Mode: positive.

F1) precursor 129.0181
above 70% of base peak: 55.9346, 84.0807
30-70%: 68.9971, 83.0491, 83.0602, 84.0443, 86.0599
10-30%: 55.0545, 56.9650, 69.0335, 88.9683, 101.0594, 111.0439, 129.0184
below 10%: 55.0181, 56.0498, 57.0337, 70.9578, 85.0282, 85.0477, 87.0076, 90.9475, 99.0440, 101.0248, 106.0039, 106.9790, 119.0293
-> Neutral losses: C2H4O2 to 68.9971. Low-mass fragments fit 87.0076 C3H3O3+, 85.0282 C4H5O2+, 69.0335 C4H5O+, 57.0337 C3H5O+. Formula: undetermined. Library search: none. Elutes at 3.1 min.

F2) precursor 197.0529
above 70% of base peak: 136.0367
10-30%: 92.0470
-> Likely formula C6H10N2O4 ([M+Na]+, ion C6H10N2NaO4+). Elutes at 3.0 min.
Structure candidates for C6H10N2O4 [M+Na]+, most likely first: 36% 4-carbamoyloxybut-2-enyl carbamate, NC(=O)OCC=CCOC(N)=O; 64% not listed
Assigned peaks: 92.0470 C4H7NNa+ (loss of C2H3NO4); 136.0367 C5H7NNaO2+ (loss of CH3NO2)

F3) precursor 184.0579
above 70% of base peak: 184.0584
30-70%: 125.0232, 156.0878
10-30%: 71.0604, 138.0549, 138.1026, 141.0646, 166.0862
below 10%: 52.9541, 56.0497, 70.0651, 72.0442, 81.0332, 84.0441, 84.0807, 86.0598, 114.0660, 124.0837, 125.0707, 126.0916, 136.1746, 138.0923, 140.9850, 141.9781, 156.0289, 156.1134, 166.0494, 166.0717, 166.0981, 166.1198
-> Ion formula probably C6H11NNaO4+. This scan alone may not settle the call. Elutes at 3.3 min.

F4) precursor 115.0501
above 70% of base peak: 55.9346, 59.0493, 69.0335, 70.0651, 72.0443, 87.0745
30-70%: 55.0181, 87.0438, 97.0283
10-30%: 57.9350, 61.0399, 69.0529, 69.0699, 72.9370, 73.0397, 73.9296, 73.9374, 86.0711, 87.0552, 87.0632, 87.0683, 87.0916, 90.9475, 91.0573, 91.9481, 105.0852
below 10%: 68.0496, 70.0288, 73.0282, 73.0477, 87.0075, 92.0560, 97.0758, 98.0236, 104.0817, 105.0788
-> Likely formula C4H6N2O2 ([M+H]+, ion C4H7N2O2+). Elutes at 3.2 min.

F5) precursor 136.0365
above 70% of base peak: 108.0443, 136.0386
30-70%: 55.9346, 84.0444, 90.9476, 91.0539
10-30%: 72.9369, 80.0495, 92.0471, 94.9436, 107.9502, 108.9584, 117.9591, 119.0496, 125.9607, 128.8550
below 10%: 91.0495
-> The ion is C5H7NNaO2+. Another ion of the same compound would help confirm this. Elutes at 3.2 min.

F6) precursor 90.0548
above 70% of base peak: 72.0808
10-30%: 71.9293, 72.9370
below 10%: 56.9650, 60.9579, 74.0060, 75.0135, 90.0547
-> Ion formula probably C3H8NO2+. Possibly formed in the source. Some main peaks are unassigned, so the spectrum may be mixed. Elutes at 3.1 min.

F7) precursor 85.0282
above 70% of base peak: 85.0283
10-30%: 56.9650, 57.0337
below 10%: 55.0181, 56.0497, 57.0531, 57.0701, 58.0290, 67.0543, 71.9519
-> Likely formula C4H4O2 ([M+H]+, ion C4H5O2+). Elutes at 3.1 min.

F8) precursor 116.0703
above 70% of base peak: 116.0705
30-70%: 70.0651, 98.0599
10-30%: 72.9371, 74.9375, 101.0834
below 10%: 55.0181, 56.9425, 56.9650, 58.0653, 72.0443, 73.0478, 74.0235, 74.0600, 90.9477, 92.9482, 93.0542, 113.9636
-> Likely formula C5H9NO2 ([M+H]+, ion C5H10NO2+). Elutes at 3.2 min.
Assigned peaks: 55.0181 C3H3O+ (loss of C2H7NO); 58.0653 C3H8N+ (loss of C2H2O2); 70.0651 C4H8N+ (loss of CH2O2); 72.0443 C3H6NO+ (loss of C2H4O); 74.0235 C2H4NO2+ (loss of C3H6); 74.0600 C3H8NO+ (loss of C2H2O); 98.0599 C5H8NO+ (loss of H2O); 116.0705 C5H10NO2+ precursor

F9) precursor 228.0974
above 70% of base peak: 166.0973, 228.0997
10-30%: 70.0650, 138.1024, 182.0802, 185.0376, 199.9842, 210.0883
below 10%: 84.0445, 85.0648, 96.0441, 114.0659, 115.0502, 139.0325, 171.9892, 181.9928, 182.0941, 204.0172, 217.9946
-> Formula candidates: C9H14N3O4+, score 0.90. Top candidate: [M+H]+ of C9H13N3O4. Assuming C9H14N3O4+: fragment formulas: 166.0973 C8H12N3O+, 138.1024 C7H12N3+, 115.0502 C4H7N2O2+, 114.0659 C4H8N3O+, 96.0441 C5H6NO+, 85.0648 C5H9O+, 84.0445 C4H6NO+, 70.0650 C4H8N+. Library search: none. Elutes at 3.2 min.

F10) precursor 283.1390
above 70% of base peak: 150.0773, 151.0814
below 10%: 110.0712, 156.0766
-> Likely formula C12H18N4O4 ([M+H]+, ion C12H19N4O4+). This scan alone may not settle the call. Elutes at 3.2 min.
Structure candidates for C12H18N4O4 [M+H]+, most likely first: 45% CC(=O)NCCCC(=O)NC(Cc1cnc[nH]1)C(=O)O; 55% not listed
Assigned peaks: 110.0712 C5H8N3+ (loss of C7H11NO4); 156.0766 C6H10N3O2+ (loss of C6H9NO2)

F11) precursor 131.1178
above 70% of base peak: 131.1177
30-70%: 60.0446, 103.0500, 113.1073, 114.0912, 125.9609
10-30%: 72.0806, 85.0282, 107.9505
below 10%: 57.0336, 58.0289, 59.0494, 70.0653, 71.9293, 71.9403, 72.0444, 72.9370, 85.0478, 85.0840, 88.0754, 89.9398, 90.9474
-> Likely formula C6H14N2O ([M+H]+, ion C6H15N2O+). Elutes at 3.0 min.
Structure candidates for C6H14N2O [M+H]+, most likely first: 13% N-acetylputrescine, CC(=O)NCCCCN; 87% not listed
Assigned peaks: 57.0336 C3H5O+ (loss of C3H10N2); 58.0289 C2H4NO+ (loss of C4H11N); 59.0494 C3H7O+ (loss of C3H8N2); 60.0446 C2H6NO+ (loss of C4H9N); 70.0653 C4H8N+ (loss of C2H7NO); 72.0444 C3H6NO+ (loss of C3H9N); 72.0806 C4H10N+ (loss of C2H5NO); 88.0754 C4H10NO+ (loss of C2H5N); 113.1073 C6H13N2+ (loss of H2O); 114.0912 C6H12NO+ (loss of NH3); 131.1177 C6H15N2O+ precursor

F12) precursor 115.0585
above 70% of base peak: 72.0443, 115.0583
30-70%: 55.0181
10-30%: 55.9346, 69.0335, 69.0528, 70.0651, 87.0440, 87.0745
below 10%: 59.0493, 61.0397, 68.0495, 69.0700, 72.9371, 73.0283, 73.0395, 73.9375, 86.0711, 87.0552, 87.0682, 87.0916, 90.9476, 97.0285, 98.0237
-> Neutral losses: CH2O2 to 69.0528. Formula: undetermined. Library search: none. Elutes at 3.1 min.

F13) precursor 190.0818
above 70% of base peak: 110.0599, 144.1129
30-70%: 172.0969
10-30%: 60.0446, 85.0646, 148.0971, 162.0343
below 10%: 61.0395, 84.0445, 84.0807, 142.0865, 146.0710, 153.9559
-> Low-mass fragments fit 110.0599 C6H8NO+, 85.0646 C5H9O+, 84.0807 C5H10N+, 84.0445 C4H6NO+, 60.0446 C2H6NO+. Formula: undetermined. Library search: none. Elutes at 3.3 min.

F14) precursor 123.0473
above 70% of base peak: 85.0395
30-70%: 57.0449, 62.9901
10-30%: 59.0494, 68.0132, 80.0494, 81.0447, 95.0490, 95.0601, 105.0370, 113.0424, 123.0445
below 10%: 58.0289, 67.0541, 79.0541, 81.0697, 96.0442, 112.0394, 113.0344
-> Neutral losses: H2O to 105.0370. Low-mass fragments fit 59.0494 C3H7O+. Formula: undetermined. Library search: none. Elutes at 3.1 min.

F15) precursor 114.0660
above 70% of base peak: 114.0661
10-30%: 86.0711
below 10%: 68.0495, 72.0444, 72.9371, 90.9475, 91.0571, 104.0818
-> [M+H]+ of C4H7N3O; probably Creatinine, CN1CC(=O)NC1=N or a near isomer. Elutes at 3.2 min.
Structure candidates, most likely first: 36% Creatinine, CN1CC(=O)NC1=N as [M+H]+; 7% Creatine, CN(CC(=O)O)C(=N)N as [M+H-H2O]+; 57% not listed
Assigned peaks: 72.0444 C3H6NO+ (loss of CH2N2); 86.0711 C3H8N3+ (loss of CO); 114.0661 C4H8N3O+ precursor

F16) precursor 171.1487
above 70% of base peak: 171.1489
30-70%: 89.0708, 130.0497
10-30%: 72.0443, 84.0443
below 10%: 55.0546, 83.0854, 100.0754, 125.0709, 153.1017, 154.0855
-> Tentatively 3-Cyclohexyl-1,1-dimethylurea, CN(C)C(=O)NC1CCCCC1 or a related isomer (C9H18N2O, [M+H]+). Elutes at 3.3 min.
Structure candidates for C9H18N2O [M+H]+, most likely first: 30% 3-Cyclohexyl-1,1-dimethylurea, CN(C)C(=O)NC1CCCCC1; 70% not listed
Assigned peaks: 55.0546 C4H7+ (loss of C5H12N2O); 72.0443 C3H6NO+ (loss of C6H13N); 83.0854 C6H11+ (loss of C3H8N2O); 84.0443 C4H6NO+ (loss of C5H13N); 89.0708 C3H9N2O+ (loss of C6H10); 100.0754 C5H10NO+ (loss of C4H9N); 171.1489 C9H19N2O+ precursor

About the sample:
Sample origin: Homo sapiens
Method: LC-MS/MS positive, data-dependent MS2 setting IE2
Material: urine
Treatment: smokers
Data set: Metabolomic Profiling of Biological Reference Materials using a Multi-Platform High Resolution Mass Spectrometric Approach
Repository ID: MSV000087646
